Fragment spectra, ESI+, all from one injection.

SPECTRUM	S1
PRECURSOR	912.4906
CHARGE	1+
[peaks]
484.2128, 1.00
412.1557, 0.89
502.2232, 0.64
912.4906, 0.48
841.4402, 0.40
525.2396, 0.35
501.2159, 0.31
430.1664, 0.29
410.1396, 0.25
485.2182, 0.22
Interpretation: Formula: undetermined. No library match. tR 8.2 min.

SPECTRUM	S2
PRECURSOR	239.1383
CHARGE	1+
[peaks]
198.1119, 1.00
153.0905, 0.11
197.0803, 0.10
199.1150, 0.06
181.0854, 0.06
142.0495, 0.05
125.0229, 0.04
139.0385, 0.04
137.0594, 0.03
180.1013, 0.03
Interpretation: Tentative composition C12H19N2O3+. tR 8.2 min.
Peak assignments: 125.0229 = C6H5O3+; 142.0495 = C6H8NO3+ (loss of C6H11N); 153.0905 = C9H13O2+ (loss of C3H6N2O); 181.0854 = C10H13O3+ (loss of C2H6N2); 198.1119 = C10H16NO3+ (loss of C2H3N)

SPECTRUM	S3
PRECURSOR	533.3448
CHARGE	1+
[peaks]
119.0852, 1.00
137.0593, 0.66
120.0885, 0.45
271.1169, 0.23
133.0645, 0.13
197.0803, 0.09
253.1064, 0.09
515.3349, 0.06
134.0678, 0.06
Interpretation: Tentative composition C31H49O7+. tR 8.2 min.
Peak assignments: 119.0852 = C9H11+; 133.0645 = C9H9O+; 137.0593 = C8H9O2+; 197.0803 = C10H13O4+; 253.1064 = C13H17O5+; 271.1169 = C13H19O6+; 515.3349 = C31H47O6+ (loss of H2O)
Structure candidates for C31H48O7 [M+H]+, most likely first: CCCCCC=CCC=CCCCCCCCC(=O)OCC(O)COC(=O)CCc1ccc(O)c(OC)c1 (in silico) 11%; not listed 89%

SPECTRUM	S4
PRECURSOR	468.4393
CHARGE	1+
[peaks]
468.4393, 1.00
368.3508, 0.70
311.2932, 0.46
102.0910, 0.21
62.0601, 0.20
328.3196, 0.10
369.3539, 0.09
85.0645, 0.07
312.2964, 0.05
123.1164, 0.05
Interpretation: [M+H]+ of C29H57NO3; probably CCCCCCCCCCCCCCCCCC(=O)OCCN1C(C)(C)CC(O)CC1(C)C or a near isomer. Likely class: Fatty Acyls. tR 8.2 min.
Peak assignments: 62.0601 = C2H8NO+; 85.0645 = C5H9O+; 102.0910 = C5H12NO+; 123.1164 = C9H15+; 311.2932 = C20H39O2+; 328.3196 = C20H42NO2+; 368.3508 = C23H46NO2+; 468.4393 = precursor
Structure candidates for C29H57NO3 [M+H]+, most likely first: CCCCCCCCCCCCCCCCCC(=O)OCCN1C(C)(C)CC(O)CC1(C)C 72%; not listed 28%

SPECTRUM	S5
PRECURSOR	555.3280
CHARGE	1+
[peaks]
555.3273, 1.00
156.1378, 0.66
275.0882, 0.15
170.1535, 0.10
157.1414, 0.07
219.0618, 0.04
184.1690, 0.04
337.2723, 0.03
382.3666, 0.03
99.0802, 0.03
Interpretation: By mass alone: 170.1535 C10H20NO+, 156.1378 C9H18NO+. Formula: undetermined. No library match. tR 8.2 min.

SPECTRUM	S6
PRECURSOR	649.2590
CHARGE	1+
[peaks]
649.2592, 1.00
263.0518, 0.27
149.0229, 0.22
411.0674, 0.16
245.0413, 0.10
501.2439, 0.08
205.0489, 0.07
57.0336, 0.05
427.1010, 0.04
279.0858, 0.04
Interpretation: Likely formula C34H42O11 ([M+Na]+, ion C34H42NaO11+). tR 8.2 min.
Peak assignments: 57.0336 = C3H5O+; 149.0229 = C8H5O3+; 205.0489 = C11H9O4+; 245.0413 = C11H10NaO5+; 263.0518 = C11H12NaO6+; 279.0858 = C14H15O6+; 411.0674 = C19H16NaO9+; 427.1010 = C22H19O9+; 501.2439 = C26H38NaO8+; 649.2592 = precursor

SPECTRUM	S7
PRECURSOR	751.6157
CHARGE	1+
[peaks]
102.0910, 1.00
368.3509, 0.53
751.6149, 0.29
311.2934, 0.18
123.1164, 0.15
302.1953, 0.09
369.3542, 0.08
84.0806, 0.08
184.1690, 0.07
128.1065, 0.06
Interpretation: By mass alone: 128.1065 C7H14NO+, 123.1164 C9H15+, 102.0910 C5H12NO+, 84.0806 C5H10N+. Ranked ion formulas (unconfirmed): C44H83N2O7+ 0.19. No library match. tR 8.2 min.

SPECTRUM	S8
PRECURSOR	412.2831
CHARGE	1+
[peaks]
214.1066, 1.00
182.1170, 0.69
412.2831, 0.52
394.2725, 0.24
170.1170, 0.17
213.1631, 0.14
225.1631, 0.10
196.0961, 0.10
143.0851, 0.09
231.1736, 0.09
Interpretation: The ion is C26H38NO3+. Likely class: Prenol lipids. tR 8.2 min.
Peak assignments: 143.0851 = C11H11+; 170.1170 = C9H16NO2+; 182.1170 = C10H16NO2+; 196.0961 = C10H14NO3+; 213.1631 = C16H21+; 225.1631 = C17H21+; 231.1736 = C16H23O+; 394.2725 = C26H36NO2+ (loss of H2O); 412.2831 = precursor

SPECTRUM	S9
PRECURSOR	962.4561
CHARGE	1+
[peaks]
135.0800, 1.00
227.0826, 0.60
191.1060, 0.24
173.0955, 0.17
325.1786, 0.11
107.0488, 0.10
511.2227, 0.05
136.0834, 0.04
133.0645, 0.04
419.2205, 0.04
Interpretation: By mass alone: 135.0800 C9H11O+, 107.0488 C7H7O+. Formula: undetermined. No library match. tR 8.3 min.

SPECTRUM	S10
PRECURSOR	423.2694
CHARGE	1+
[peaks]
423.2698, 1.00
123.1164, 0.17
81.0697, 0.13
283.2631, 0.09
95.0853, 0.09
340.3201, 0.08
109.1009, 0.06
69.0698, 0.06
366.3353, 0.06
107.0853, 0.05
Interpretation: By mass alone: 123.1164 C9H15+, 109.1009 C8H13+, 107.0853 C8H11+, 95.0853 C7H11+, 81.0697 C6H9+, 69.0698 C5H9+. Ranked ion formulas (unconfirmed): C19H39N2O8+ 0.11. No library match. tR 8.3 min.

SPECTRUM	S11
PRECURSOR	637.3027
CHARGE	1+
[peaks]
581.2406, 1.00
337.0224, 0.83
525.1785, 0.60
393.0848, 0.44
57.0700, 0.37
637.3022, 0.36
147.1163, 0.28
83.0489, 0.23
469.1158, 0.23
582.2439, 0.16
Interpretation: [M+H]+ of C33H50O8P2; best candidate, uncertain: CC(C)(C)c1ccc(OP2(=O)OCC3(CO2)COP(=O)(Oc2ccc(C(C)(C)C)cc2C(C)(C)C)OC3)c(C(C)(C)C)c1. Likely class: Organic phosphoric acids and derivatives. tR 8.3 min.
Peak assignments: 57.0700 = C4H9+; 83.0489 = C5H7O+; 147.1163 = C11H15+; 337.0224 = C11H15O8P2+; 393.0848 = C15H23O8P2+; 469.1158 = C21H27O8P2+; 525.1785 = C25H35O8P2+; 581.2406 = C29H43O8P2+ (loss of C4H8); 637.3022 = precursor
Structure candidates for C33H50O8P2 [M+H]+, most likely first: CC(C)(C)c1ccc(OP2(=O)OCC3(CO2)COP(=O)(Oc2ccc(C(C)(C)C)cc2C(C)(C)C)OC3)c(C(C)(C)C)c1 64%; not listed 36%

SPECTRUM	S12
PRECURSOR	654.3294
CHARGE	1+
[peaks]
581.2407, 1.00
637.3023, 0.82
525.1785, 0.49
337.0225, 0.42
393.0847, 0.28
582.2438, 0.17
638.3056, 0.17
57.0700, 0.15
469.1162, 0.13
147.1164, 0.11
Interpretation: [M+NH4]+ of C33H50O8P2; best candidate, uncertain: CC(C)(C)c1ccc(OP2(=O)OCC3(CO2)COP(=O)(Oc2ccc(C(C)(C)C)cc2C(C)(C)C)OC3)c(C(C)(C)C)c1. Likely class: Organic phosphoric acids and derivatives. tR 8.3 min.
Peak assignments: 57.0700 = C4H9+; 147.1164 = C11H15+; 337.0225 = C11H15O8P2+; 393.0847 = C15H23O8P2+; 469.1162 = C21H27O8P2+; 525.1785 = C25H35O8P2+; 581.2407 = C29H43O8P2+ (loss of C4H11N); 637.3023 = C33H51O8P2+ (loss of NH3)
Structure candidates for C33H50O8P2 [M+NH4]+, most likely first: CC(C)(C)c1ccc(OP2(=O)OCC3(CO2)COP(=O)(Oc2ccc(C(C)(C)C)cc2C(C)(C)C)OC3)c(C(C)(C)C)c1 65%; not listed 35%

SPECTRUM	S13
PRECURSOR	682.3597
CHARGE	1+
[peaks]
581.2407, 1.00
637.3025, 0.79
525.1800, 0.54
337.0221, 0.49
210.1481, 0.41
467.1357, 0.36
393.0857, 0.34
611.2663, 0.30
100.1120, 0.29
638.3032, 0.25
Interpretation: Precursor loses C2H7N to 637.3025. By mass alone: 100.1120 C6H14N+. Formula: undetermined. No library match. tR 8.3 min.

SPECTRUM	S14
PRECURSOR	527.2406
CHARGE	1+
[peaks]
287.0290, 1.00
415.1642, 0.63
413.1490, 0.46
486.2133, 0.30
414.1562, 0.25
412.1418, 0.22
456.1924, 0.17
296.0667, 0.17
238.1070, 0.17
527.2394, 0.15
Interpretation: Ranked ion formulas (unconfirmed): C25H39N2O8S+ 0.18. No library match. tR 8.3 min.

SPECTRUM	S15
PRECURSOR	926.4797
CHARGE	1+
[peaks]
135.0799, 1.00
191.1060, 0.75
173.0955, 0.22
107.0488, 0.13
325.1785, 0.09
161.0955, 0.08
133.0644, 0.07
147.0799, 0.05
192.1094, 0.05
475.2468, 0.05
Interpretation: [M+NH4]+ of C57H64O10; best candidate, uncertain: CC(C)(c1ccc(OCC(O)COc2ccc(C(C)(C)c3ccc(OCC4CO4)cc3)cc2)cc1)c1ccc(OCC(O)COc2ccc(C(C)(C)c3ccc(OCC4CO4)cc3)cc2)cc1. Likely class: Benzene and substituted derivatives. tR 8.4 min.
Peak assignments: 107.0488 = C7H7O+; 133.0644 = C9H9O+; 135.0799 = C9H11O+; 147.0799 = C10H11O+; 161.0955 = C11H13O+; 173.0955 = C12H13O+; 191.1060 = C12H15O2+; 325.1785 = C21H25O3+; 475.2468 = C30H35O5+
Structure candidates for C57H64O10 [M+NH4]+, most likely first: CC(C)(c1ccc(OCC(O)COc2ccc(C(C)(C)c3ccc(OCC4CO4)cc3)cc2)cc1)c1ccc(OCC(O)COc2ccc(C(C)(C)c3ccc(OCC4CO4)cc3)cc2)cc1 65%; not listed 35%

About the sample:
Sample origin: Alternaria
Instrument: Q Exactive
Method: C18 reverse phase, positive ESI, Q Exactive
Material: fungal culture extract
Time: 3 weeks
Extract: ethyl acetate
Dataset: Chemical and Genetic Fungal Diversity
